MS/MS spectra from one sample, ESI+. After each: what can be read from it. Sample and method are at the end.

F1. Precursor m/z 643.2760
strong (>30%): 539.268 [C34H37NO5+•] 567.261 [C33H35N4O5+ loss of C2H4O3] 599.287 [C34H39N4O6+ loss of CO2]
medium (5-30%): 67.055 [C5H7+] 81.071 [C6H9+] 91.055 [C7H7+] 93.071 [C7H9+] 105.070 [C8H9+] 389.195 390.199 [C29H26O+•] 409.202 423.218 496.244 [C27H34N3O6+ loss of C8H5NO2] 497.253 511.273 [C33H37NO4+•] 512.280 [C33H38NO4+ loss of C2HN3O4] 600.289 601.267 [C33H37N4O7+ loss of C2H2O]
Result: Ion C35H39N4O8+, likely [M+H]+ of C35H38N4O8; structure open. Collision energy 27.5.

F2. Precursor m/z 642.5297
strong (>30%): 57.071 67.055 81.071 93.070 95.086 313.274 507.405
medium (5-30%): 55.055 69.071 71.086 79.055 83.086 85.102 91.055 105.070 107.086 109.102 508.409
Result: Fragments with one fitting formula: 109.102 C8H13+, 107.086 C8H11+, 105.070 C8H9+, 95.086 C7H11+, 93.070 C7H9+, 91.055 C7H7+, 85.102 C6H13+. Commonly read as 91.055 (benzyl or tropylium), though other structures fit. Collision energy 27.5.

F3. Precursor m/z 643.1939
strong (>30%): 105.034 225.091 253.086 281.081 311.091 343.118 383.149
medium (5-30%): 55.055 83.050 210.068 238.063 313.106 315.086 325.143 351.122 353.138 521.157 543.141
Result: Candidate ion formulas, none certain: C32H36O12P+, score 0.25; C37H32NaO9+, score 0.19. Collision energy 27.5.

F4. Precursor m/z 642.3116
strong (>30%): 387.216 [C23H31O5+] 453.227 471.238 529.243 [C29H37O9+ loss of C2H11NO4] 531.259 [C29H39O9+ loss of C2H9NO4] 547.254 [C29H39O10+ loss of C2H9NO3]
medium (5-30%): 69.034 [C4H5O+] 105.070 [C8H9+] 109.065 [C7H9O+] 143.086 [C11H11+] 145.101 [C11H13+] 263.143 [C19H19O+] 293.190 [C21H25O+] 311.200 [C21H27O2+] 483.238 [C28H35O7+ loss of C3H13NO6] 501.249 [C28H37O8+ loss of C3H11NO5] 532.261 561.269 [C30H41O10+ loss of CH7NO3]
Result: Ion C31H48NO13+, likely [M+NH4]+ of C31H44O13; structure open. Collision energy 27.5.

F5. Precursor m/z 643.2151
strong (>30%): 355.118 [C20H19O6+] 357.133 [C20H21O6+] 421.126 [C22H22NaO7+] 521.178 [C27H30NaO9+ loss of C7H6O2]
medium (5-30%): 252.078 265.086 [C17H13O3+] 267.102 [C17H15O3+] 293.081 [C18H13O4+] 295.097 [C18H15O4+] 315.086 [C17H15O6+] 325.107 [C19H17O5+] 327.086 [C18H15O6+] 329.101 342.110 [C19H18O6+•] 399.143 [C22H23O7+] 422.129 543.163 [C29H28NaO9+ loss of C5H8O2] 643.214 [C34H36NaO11+ (precursor)]
Result: Best ion formula, uncertain: C34H36NaO11+. Collision energy 27.5.

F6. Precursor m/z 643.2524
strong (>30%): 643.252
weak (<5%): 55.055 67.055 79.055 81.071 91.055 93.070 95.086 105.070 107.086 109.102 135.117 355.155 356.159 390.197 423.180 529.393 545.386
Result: Fragments with one fitting formula: 135.117 C10H15+, 109.102 C8H13+, 107.086 C8H11+, 105.070 C8H9+, 93.070 C7H9+, 91.055 C7H7+, 79.055 C6H7+. Commonly read as 91.055 (benzyl or tropylium), though other structures fit. Collision energy 27.5.

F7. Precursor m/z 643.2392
strong (>30%): 583.218 [C32H31N4O7+ loss of C2H4O2]
medium (5-30%): 411.145 425.161 426.168 439.133 [C31H19O3+] 441.193 442.195 453.152 467.171 468.177 [C24H26N3O7+ loss of C10H9NO2] 469.187 481.148 [C24H23N3O8+•] 482.153 496.171 [C25H26N3O8+ loss of C9H9NO] 555.224 [C31H31N4O6+ loss of C3H4O3] 584.221 615.245 [C33H35N4O8+ loss of CO] 643.238 [C34H35N4O9+ (precursor)]
Result: Best ion formula, uncertain: C34H35N4O9+. Collision energy 27.5.

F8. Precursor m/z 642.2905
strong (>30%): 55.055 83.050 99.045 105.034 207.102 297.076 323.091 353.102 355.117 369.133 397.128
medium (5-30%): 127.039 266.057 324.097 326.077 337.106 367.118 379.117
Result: Fragments with one fitting formula: 127.039 C6H7O3+, 99.045 C5H7O2+. Collision energy 27.5.

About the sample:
Source given for the study: Schisandra chinensis
Mass spectrometer: Q Exactive
Data set: Reference metabolome of Schisandra chinensis, several tissues, redundant spectra removed
